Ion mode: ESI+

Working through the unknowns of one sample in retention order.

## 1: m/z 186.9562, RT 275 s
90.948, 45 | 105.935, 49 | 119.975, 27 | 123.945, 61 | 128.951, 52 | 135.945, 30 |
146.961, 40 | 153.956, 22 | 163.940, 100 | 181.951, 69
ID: Likely inorganic or metal-containing ion. Estimated probability 0.80.

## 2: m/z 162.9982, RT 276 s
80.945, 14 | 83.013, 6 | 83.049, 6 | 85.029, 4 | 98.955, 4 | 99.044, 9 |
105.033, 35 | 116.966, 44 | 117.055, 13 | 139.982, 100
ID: Likely inorganic or metal-containing ion. Estimated probability 0.80.

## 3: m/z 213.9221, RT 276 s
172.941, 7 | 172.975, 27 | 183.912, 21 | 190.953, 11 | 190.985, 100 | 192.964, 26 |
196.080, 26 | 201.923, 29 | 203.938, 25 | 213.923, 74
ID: Likely inorganic or metal-containing ion. Estimated probability 0.80.

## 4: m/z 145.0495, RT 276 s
81.034, 9 "C5H5O+" | 83.013, 8 "C4H3O2+" | 84.960, 13 | 85.028, 16 "C4H5O2+" | 97.008, 10 | 99.044, 81 "C5H7O2+" |
121.966, 9 | 122.019, 100 | 127.039, 23 "C6H7O3+" | 145.050, 19 "C6H9O4+ precursor"
ID: The ion is C6H9O4+. Estimated probability 0.99.

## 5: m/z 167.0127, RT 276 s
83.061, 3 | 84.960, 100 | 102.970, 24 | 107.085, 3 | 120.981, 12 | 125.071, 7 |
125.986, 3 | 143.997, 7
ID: Likely inorganic or metal-containing ion. Estimated probability 0.80.

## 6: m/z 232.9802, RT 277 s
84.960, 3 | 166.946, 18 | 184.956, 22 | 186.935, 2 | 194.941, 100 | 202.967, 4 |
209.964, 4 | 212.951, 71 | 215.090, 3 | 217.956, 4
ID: Likely inorganic or metal-containing ion. Estimated probability 0.80.

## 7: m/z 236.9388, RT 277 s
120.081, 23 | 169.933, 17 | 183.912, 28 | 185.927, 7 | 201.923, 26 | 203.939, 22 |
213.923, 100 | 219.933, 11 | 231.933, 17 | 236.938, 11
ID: Likely inorganic or metal-containing ion. Estimated probability 0.80.

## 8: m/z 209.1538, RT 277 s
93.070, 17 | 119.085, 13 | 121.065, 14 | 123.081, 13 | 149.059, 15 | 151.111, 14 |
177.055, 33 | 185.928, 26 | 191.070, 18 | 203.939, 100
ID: The ion is C13H21O2+. Much of the strong signal is not assigned to this ion.

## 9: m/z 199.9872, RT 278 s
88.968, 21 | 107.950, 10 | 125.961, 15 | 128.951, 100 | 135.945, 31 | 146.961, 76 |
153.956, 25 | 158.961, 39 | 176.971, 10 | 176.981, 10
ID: Likely inorganic or metal-containing ion. Estimated probability 0.80.

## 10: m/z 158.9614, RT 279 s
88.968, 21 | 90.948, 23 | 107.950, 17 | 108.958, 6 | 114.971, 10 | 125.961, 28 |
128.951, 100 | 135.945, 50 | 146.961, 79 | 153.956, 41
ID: Likely inorganic or metal-containing ion. Estimated probability 0.80.

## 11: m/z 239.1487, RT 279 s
81.070, 10 "C6H9+" | 83.086, 4 "C6H11+" | 89.060, 100 "C4H9O2+ (piece *CCOCCO)" | 95.049, 4 | 95.085, 18 "C7H11+" | 105.034, 4 "C7H5O+" |
109.065, 4 | 133.086, 50 "C6H13O3+ (piece *CCOCCOCCO)" | 171.922, 5 | 233.924, 4
ID: [M+H]+ of C10H22O6, probably pentaethylene glycol, OCCOCCOCCOCCOCCO. Likely class: Organooxygen compounds. Estimated probability 0.75.
Structure candidates for C10H22O6 [M+H]+, most likely first: 0.75 pentaethylene glycol, OCCOCCOCCOCCOCCO; 0.25 something else

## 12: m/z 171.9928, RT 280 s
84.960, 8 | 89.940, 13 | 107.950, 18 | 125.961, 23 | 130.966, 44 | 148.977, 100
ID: Likely inorganic or metal-containing ion. Estimated probability 0.80.

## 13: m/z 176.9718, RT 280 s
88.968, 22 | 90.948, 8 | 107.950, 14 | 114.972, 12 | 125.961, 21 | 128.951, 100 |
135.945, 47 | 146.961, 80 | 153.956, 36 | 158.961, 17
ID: Likely inorganic or metal-containing ion. Estimated probability 0.80.

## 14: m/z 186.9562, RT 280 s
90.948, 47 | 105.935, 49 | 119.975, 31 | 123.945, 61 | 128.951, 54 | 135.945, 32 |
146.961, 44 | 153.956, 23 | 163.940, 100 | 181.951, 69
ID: Likely inorganic or metal-containing ion. Estimated probability 0.80.

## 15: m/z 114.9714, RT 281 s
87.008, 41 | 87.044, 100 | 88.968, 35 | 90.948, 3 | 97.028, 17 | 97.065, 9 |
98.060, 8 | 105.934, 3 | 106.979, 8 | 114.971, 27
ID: No formula scored well. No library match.

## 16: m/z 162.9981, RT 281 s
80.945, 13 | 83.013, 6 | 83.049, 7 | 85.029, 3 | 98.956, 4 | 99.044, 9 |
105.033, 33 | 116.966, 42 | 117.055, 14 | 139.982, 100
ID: Likely inorganic or metal-containing ion. Estimated probability 0.80.

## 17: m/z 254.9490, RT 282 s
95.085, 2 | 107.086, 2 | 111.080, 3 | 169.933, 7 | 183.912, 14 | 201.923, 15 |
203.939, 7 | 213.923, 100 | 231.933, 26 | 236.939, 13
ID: Likely inorganic or metal-containing ion. Estimated probability 0.80.

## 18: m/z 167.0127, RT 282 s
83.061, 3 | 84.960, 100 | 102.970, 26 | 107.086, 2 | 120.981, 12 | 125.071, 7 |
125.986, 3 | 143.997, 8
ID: Likely inorganic or metal-containing ion. Estimated probability 0.80.

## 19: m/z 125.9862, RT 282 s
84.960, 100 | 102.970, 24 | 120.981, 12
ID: Reads as calcium adduct ion (CaC3H4NO2+). Estimated probability 0.65.

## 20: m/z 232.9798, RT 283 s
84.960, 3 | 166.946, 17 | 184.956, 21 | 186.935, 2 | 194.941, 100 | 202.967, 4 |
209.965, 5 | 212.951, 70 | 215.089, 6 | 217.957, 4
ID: Likely inorganic or metal-containing ion. Estimated probability 0.80.

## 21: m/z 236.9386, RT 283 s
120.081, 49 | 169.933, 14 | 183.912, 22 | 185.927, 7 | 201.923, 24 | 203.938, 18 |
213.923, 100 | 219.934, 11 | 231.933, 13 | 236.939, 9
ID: Likely inorganic or metal-containing ion. Estimated probability 0.80.

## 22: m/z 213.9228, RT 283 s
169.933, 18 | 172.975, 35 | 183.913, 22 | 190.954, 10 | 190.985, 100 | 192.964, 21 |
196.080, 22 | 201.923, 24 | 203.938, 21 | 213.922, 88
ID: Likely inorganic or metal-containing ion. Estimated probability 0.80.

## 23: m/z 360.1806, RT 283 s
105.034, 47 "C7H5O+" | 149.060, 21 "C9H9O2+" | 163.075, 100 "C10H11O2+" | 245.108, 4 | 277.885, 3 | 293.356, 4 |
358.122, 3
ID: Tentative composition C20H26NO5+. Estimated probability 0.63.
Structure candidates for C20H22O5 [M+NH4]+, most likely first: 0.29 Di(propylene glycol) dibenzoate, CC(COCC(C)OC(=O)c1ccccc1)OC(=O)c1ccccc1; 0.19 2-(2-benzoyloxypropoxy)propyl benzoate, CC(COC(=O)c1ccccc1)OCC(C)OC(=O)c1ccccc1; 0.06 2-(1-benzoyloxypropan-2-yloxy)propyl benzoate, CC(COC(=O)c1ccccc1)OC(C)COC(=O)c1ccccc1; 0.04 3-(3-benzoyloxypropoxy)propyl benzoate, O=C(OCCCOCCCOC(=O)c1ccccc1)c1ccccc1; 0.42 something else

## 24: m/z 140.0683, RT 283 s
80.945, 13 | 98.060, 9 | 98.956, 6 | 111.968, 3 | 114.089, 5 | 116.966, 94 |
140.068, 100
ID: Likely inorganic or metal-containing ion. Estimated probability 0.80.

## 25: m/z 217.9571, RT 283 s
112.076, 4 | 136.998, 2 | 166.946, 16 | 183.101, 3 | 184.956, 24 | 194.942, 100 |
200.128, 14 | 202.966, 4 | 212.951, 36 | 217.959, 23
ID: Likely inorganic or metal-containing ion. Estimated probability 0.80.

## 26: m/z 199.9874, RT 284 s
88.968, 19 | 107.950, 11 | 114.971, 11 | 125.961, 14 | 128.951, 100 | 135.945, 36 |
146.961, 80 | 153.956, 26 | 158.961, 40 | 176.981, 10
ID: Likely inorganic or metal-containing ion. Estimated probability 0.80.

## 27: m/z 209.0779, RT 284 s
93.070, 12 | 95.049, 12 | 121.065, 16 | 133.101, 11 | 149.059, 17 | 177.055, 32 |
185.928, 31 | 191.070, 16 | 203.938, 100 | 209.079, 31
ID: Low-mass fragments fit 93.070 C7H9+. No formula scored well. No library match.

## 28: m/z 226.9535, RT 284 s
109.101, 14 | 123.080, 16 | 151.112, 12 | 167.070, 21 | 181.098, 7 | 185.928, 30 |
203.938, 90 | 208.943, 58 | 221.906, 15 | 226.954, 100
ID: Mass differences fit H2O to 208.943. No formula scored well. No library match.

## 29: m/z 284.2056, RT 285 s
89.060, 61 "C4H9O2+" | 133.086, 61 "C6H13O3+" | 152.057, 33 | 177.112, 8 | 239.149, 100 "C10H23O6+"
ID: Tentative composition C12H30NO6+. Estimated probability 0.58.
Structure candidates for C12H26O6 [M+NH4]+, most likely first: 0.26 3,6,9,12,15-Pentaoxaheptadecan-1-ol, CCOCCOCCOCCOCCOCCO; 0.74 something else

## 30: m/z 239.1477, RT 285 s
81.070, 8 "C6H9+" | 89.060, 100 "C4H9O2+ (piece *CCOCCO)" | 95.049, 5 "C6H7O+" | 95.086, 14 "C7H11+" | 105.034, 4 | 109.102, 4 |
133.086, 45 "C6H13O3+ (piece *CCOCCOCCO)" | 215.920, 4 | 221.117, 4 | 239.148, 10 "C10H23O6+ precursor"
ID: [M+H]+ of C10H22O6, probably pentaethylene glycol, OCCOCCOCCOCCOCCO. Estimated probability 0.76.
Structure candidates for C10H22O6 [M+H]+, most likely first: 0.76 pentaethylene glycol, OCCOCCOCCOCCOCCO; 0.24 something else
